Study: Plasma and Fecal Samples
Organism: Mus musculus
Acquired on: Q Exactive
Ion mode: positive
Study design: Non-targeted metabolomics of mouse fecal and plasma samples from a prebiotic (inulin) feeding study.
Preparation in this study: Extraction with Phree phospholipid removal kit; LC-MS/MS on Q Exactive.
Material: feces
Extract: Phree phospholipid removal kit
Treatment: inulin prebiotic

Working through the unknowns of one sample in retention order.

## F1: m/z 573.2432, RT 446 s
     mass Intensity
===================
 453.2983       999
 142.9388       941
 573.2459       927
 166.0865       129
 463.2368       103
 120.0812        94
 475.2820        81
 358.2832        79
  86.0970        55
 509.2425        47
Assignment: Fragments with one fitting formula: 120.0812 C8H10N+, 86.0970 C5H12N+. Formula: undetermined. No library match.

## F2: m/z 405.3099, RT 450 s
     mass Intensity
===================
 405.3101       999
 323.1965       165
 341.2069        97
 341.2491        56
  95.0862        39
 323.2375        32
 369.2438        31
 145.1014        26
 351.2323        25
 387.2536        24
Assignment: Ion formula C22H42N2NaO3+; adduct and structure open. Another ion of the same compound would help confirm this.

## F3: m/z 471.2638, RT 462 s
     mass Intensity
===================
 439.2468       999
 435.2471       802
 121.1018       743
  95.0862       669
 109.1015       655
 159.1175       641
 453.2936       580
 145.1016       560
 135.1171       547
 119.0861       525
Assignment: Fragments with one fitting formula: 159.1175 C12H15+, 145.1016 C11H13+, 135.1171 C10H15+, 121.1018 C9H13+, 119.0861 C9H11+, 109.1015 C8H13+, 95.0862 C7H11+. Formula: undetermined. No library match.

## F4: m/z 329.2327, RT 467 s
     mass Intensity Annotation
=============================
 293.2114       999 C18H29O3+ (2 H2O lost)
 275.2009       623 C18H27O2+ (3 H2O lost)
  98.9848       303
 121.1016       189  C9H13+
  95.0861       182  C7H11+
  81.0707       173   C6H9+
 133.1015       139 C10H13+ (C8H20O5 lost)
 109.1017       124  C8H13+
 107.0860       122  C8H11+
 311.2236       111 C18H31O4+ (H2O lost)
Assignment: Likely formula C18H32O5 ([M+H]+, ion C18H33O5+). (p = 0.70)

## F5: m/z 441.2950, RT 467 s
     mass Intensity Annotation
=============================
 130.0502       999 C5H8NO3+
  84.0451       808 C4H6NO+
 129.0661       712 C5H9N2O2+
 277.2165       547 C18H29O2+ (C5H12N2O4 lost)
 147.0766       524 C5H11N2O3+
 294.2431       492 C18H32NO2+ (C5H9NO4 lost)
 405.2749       431 C23H37N2O4+ (2 H2O lost)
  83.0611       288 C4H7N2+
 121.1016       256  C9H13+
 101.0715       199 C4H9N2O+
Assignment: Likely formula C23H40N2O6 ([M+H]+, ion C23H41N2O6+). (p = 0.89)

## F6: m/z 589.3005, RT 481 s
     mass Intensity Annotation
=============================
 589.2997       999 C31H42N4NaO6+ (precursor)
 379.1635       190
 492.2479       172 C26H35N3NaO5+ (C5H7NO lost)
 446.2418       171 C25H33N3NaO3+ (C6H9NO3 lost)
 333.1569        86
 266.0791        84
 360.1693        36 C20H23N3NaO2+
 138.0530        27 C5H9NNaO2+
 474.2356        24 C26H33N3NaO4+ (C5H9NO2 lost)
 361.1532        23
Assignment: Likely formula C31H42N4O6 ([M+Na]+, ion C31H42N4NaO6+). (p = 0.80)

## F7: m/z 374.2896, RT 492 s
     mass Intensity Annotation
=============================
 118.0503       999 C4H8NO3+
 374.2908       633 C20H40NO5+ (precursor)
 356.2696       317
  88.0399       142 C3H6NO2+
 338.2654       134
  95.0861       106  C7H11+
 310.2615        94
 109.1014        85  C8H13+
  81.0706        81   C6H9+
 107.0860        70  C8H11+
Assignment: Tentative composition C20H40NO5+. (p = 0.63)

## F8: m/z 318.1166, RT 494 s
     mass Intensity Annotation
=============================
 138.0552       999 C7H8NO2+ (C6H12O6 lost)
 168.0658       148 C8H10NO3+ (C5H10O5 lost)
 126.0553        79 C6H8NO2+ (C7H12O6 lost)
  96.0450        72 C5H6NO+
  98.0609        36
 224.1245        29
 215.1196        23
 282.2804        19
 256.1459        19
 245.1396        18
Assignment: Tentative composition C13H20NO8+. (p = 0.79)

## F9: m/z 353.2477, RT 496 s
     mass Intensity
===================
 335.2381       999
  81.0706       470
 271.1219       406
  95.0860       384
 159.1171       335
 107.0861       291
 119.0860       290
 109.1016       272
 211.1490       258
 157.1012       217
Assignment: Losses from the precursor: H2O to 335.2381. Fragments with one fitting formula: 159.1171 C12H15+, 157.1012 C12H13+, 119.0860 C9H11+, 109.1016 C8H13+, 107.0861 C8H11+, 95.0860 C7H11+, 81.0706 C6H9+. Formula: undetermined. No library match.

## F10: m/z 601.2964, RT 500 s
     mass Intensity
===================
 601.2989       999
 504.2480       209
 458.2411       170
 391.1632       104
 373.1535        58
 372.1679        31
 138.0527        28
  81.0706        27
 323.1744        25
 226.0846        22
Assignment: Fragments with one fitting formula: 81.0706 C6H9+. Formula: undetermined. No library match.

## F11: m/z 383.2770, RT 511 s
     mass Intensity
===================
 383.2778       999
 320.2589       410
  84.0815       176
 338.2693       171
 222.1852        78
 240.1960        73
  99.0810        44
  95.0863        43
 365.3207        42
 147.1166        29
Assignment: Fragments with one fitting formula: 147.1166 C11H15+, 99.0810 C6H11O+, 95.0863 C7H11+, 84.0815 C5H10N+. Possible markers: 84.0815 (lysine or pipecolate immonium). Formula: undetermined. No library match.

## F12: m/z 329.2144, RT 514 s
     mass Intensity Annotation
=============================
 311.2036       999 C18H31O2S+ (H2O lost)
 270.2794       584
 288.2899       512
 293.1913       439
 141.0735       408 C8H13S+ (C10H20O3 lost)
  81.0706       379   C6H9+
 135.1173       311 C10H15+ (C8H18O3S lost)
  95.0862       290  C7H11+
 109.1017       263  C8H13+
 227.1100       252 C12H19O2S+ (C6H14O lost)
Assignment: Tentative composition C18H33O3S+. (p = 0.76)

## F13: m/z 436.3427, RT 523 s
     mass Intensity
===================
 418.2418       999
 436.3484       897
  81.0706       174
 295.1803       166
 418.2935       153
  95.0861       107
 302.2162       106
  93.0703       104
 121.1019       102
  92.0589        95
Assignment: Tentative composition C26H46NO4+.

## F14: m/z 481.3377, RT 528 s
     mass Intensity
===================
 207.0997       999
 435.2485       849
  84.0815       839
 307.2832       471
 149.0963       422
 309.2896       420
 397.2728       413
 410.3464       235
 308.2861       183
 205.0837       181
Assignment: Fragments with one fitting formula: 84.0815 C5H10N+. Possible markers: 84.0815 (lysine or pipecolate immonium). Formula: undetermined. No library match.

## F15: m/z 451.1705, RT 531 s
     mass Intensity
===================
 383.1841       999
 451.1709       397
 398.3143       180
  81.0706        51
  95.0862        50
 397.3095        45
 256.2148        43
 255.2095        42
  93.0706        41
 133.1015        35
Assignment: Fragments with one fitting formula: 95.0862 C7H11+, 81.0706 C6H9+. Formula: undetermined. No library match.

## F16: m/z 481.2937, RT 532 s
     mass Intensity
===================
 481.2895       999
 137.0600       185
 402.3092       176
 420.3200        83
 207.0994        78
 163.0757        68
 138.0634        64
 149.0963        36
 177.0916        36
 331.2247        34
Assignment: Formula: undetermined. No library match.

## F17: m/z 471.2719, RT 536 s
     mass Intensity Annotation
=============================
 299.2584       999 C18H35O3+ (C3H9O6P lost)
 453.3483       184
 471.2740       120 C21H44O9P+ (precursor)
  95.0861       101  C7H11+
  81.0706        86   C6H9+
 109.1016        60  C8H13+
  83.0863        48  C6H11+
  85.1019        41  C6H13+
 312.1968        41
  97.1019        38
Assignment: Likely the lipid LPG 15:0 (C21H43O9P, [M+H]+). (p = 0.90)

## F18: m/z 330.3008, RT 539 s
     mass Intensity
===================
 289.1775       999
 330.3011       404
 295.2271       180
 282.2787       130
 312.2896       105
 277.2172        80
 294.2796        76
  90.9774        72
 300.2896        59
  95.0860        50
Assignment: Tentative composition C19H40NO3+. Much of the strong signal is not assigned to this ion.

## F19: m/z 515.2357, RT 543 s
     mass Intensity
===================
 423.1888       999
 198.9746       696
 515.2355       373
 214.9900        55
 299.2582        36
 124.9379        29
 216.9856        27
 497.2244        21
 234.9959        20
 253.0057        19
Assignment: Tentative formulas, best first: C22H35N4O10+ 0.24. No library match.

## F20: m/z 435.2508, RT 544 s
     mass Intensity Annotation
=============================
 155.0106       999 C3H8O5P+
 299.2585       886 C18H35O3+ (C3H5O4P lost)
 435.2514       871 C21H40O7P+ (precursor)
 137.0001       854 C3H6O4P+
  98.9848       390  H4O4P+
  95.0862       262  C7H11+
  81.0706       212   C6H9+
 211.0371       187 C6H12O6P+
 193.0265       184 C6H10O5P+
 109.1017       132  C8H13+
Assignment: Tentatively the lipid LPG 15:0 (C21H43O9P, [M+H-2H2O]+). (p = 0.61)

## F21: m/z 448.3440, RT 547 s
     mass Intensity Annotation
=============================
 395.2950       999 C27H39O2+ (2 H2O + NH3 lost)
 211.1485       307 C16H19+
 413.3051       227 C27H41O3+ (H2O + NH3 lost)
 377.2847       168 C27H37O+ (H9NO3 lost)
 209.1329       153 C16H17+
 253.1954       136
 181.1225       128 C11H17O2+
 107.0861       118  C8H11+
 269.1909        90
 313.2167        87
Assignment: Tentative composition C27H46NO4+. (p = 0.70)

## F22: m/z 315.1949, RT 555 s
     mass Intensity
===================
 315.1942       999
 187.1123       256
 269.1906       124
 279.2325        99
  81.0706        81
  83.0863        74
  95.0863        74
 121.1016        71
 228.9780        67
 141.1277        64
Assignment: Losses from the precursor: CH2O2 to 269.1906. Fragments with one fitting formula: 141.1277 C9H17O+, 121.1016 C9H13+, 95.0863 C7H11+, 83.0863 C6H11+, 81.0706 C6H9+. Formula: undetermined. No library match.

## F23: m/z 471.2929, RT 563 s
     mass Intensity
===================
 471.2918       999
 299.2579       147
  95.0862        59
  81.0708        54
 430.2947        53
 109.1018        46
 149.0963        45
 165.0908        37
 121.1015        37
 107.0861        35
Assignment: Fragments with one fitting formula: 121.1015 C9H13+, 109.1018 C8H13+, 107.0861 C8H11+, 95.0862 C7H11+, 81.0708 C6H9+. Tentative formulas, best first: C23H44NaO8+ 0.10. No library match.

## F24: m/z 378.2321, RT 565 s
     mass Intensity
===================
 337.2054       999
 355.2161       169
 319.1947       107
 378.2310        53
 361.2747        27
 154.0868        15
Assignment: Tentative formulas, best first: C18H36NO5S+ 0.11. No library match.

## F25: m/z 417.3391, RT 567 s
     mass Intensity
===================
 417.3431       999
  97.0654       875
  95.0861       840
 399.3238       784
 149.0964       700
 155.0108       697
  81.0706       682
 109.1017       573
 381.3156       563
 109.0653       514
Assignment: Fragments with one fitting formula: 149.0964 C10H13O+, 109.1017 C8H13+, 109.0653 C7H9O+, 97.0654 C6H9O+, 95.0861 C7H11+, 81.0706 C6H9+. Formula: undetermined. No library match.

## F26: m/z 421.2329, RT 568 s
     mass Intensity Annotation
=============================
 421.2328       999 C18H39NaO7P+ (precursor)
 146.9820       295 C2H5NaO4P+
 321.1441       274 C12H27NaO6P+ (C6H12O lost)
 149.0964       143 C10H13O+
 221.0552        95 C6H15NaO5P+
 372.2618        85
 326.2565        60
 137.0599        55 C8H9O2+
 203.0447        48 C6H13NaO4P+
 121.0650        42  C8H9O+
Assignment: Likely Tri(butoxyethyl)phosphate, CCCCOCCOP(=O)(OCCOCCCC)OCCOCCCC (C18H39O7P, [M+Na]+). (p = 0.81).
Candidates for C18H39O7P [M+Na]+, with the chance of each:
Tri(butoxyethyl)phosphate, CCCCOCCOP(=O)(OCCOCCCC)OCCOCCCC: 0.81
tris(6-hydroxyhexyl) phosphate, O=P(OCCCCCCO)(OCCCCCCO)OCCCCCCO: 0.06
tris[2-(2-methylpropoxy)ethyl] phosphate, CC(C)COCCOP(=O)(OCCOCC(C)C)OCCOCC(C)C: 0.04
other: 0.09

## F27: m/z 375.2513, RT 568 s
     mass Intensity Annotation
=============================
 151.0757       999 C9H11O2+
 191.1070       331 C12H15O2+ (C11H20O2 lost)
 205.1227       118 C13H17O2+ (C10H18O2 lost)
 177.0914       110 C11H13O2+ (C12H22O2 lost)
 375.2507        95 C23H35O4+ (precursor)
  95.0862        53  C7H11+
 165.0912        43 C10H13O2+
 357.2417        43 C23H33O3+ (H2O lost)
 193.1589        38
  81.0706        27
Assignment: Tentatively CC(=CCCC1(C)CCc2cc(O)c(C)c(C)c2O1)CCCC(C)C(=O)O (C23H34O4, [M+H]+). (p = 0.59).
Candidates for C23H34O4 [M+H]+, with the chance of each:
CC(=CCCC1(C)CCc2cc(O)c(C)c(C)c2O1)CCCC(C)C(=O)O: 0.59
other: 0.41

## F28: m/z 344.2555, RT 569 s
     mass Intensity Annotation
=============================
 344.2565       999 C20H35NNaO2+ (precursor)
  81.0706       145   C6H9+
 277.2166       138 C18H29O2+ (C2H6NNa lost)
 109.1016       127  C8H13+
  95.0863       118  C7H11+
  93.0705       114   C7H9+
 173.1177       114
 105.0341        94  C7H5O+
 139.1119        94 C9H15O+
 164.0792        92
Assignment: Tentatively the lipid NAE 18:3 (C20H35NO2, [M+Na]+). Another ion of the same compound would help confirm this. (p = 0.52)

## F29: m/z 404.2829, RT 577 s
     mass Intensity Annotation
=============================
 358.3109       999
 340.2846       578 C20H38NO3+ (CH4OS lost)
 166.0535       441 C5H12NO3S+
 165.0913       147 C10H13O2+
 120.0811       141 C8H10N+
 306.2790       100 C20H36NO+ (CH6O3S lost)
 149.0270        92 C5H9O3S+
  75.0270        83  C3H7S+
 294.2784        79 C19H36NO+ (C2H6O3S lost)
 149.0965        72 C10H13O+
Assignment: Tentative composition C21H42NO4S+. (p = 0.71).
Candidates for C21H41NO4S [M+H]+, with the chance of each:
2-(hexadecanoylamino)-3-methylsulfinylbutanoic acid, CCCCCCCCCCCCCCCC(=O)NC(C(=O)O)C(C)S(C)=O: 0.07
other: 0.93

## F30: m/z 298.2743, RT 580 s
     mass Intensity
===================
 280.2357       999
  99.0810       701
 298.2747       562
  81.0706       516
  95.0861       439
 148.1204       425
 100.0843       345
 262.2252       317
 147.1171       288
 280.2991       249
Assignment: Ion formula C18H36NO2+; adduct and structure open.

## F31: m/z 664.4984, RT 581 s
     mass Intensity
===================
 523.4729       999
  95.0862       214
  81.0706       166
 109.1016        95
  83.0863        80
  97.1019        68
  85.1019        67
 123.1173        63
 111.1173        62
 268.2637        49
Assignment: Fragments with one fitting formula: 123.1173 C9H15+, 111.1173 C8H15+, 109.1016 C8H13+, 97.1019 C7H13+, 95.0862 C7H11+, 85.1019 C6H13+, 83.0863 C6H11+, 81.0706 C6H9+. Tentative formulas, best first: C35H70NO10+ 0.40. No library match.

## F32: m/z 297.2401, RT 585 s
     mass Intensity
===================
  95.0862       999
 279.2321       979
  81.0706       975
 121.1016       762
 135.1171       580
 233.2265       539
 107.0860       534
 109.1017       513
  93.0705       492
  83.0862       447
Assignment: Fragments with one fitting formula: 95.0862 C7H11+, 93.0705 C7H9+, 83.0862 C6H11+, 81.0706 C6H9+. Formula: undetermined. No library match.

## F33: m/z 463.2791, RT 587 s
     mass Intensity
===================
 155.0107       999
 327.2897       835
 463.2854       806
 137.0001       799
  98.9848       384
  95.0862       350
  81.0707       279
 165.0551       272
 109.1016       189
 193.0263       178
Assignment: Fragments with one fitting formula: 109.1016 C8H13+, 95.0862 C7H11+, 81.0707 C6H9+. Formula: undetermined. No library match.

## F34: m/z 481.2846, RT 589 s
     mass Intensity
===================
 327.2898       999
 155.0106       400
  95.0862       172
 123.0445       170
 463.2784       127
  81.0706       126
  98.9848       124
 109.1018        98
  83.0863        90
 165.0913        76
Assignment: Fragments with one fitting formula: 123.0445 C7H7O2+, 109.1018 C8H13+, 95.0862 C7H11+, 83.0863 C6H11+, 81.0706 C6H9+. Formula: undetermined. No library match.
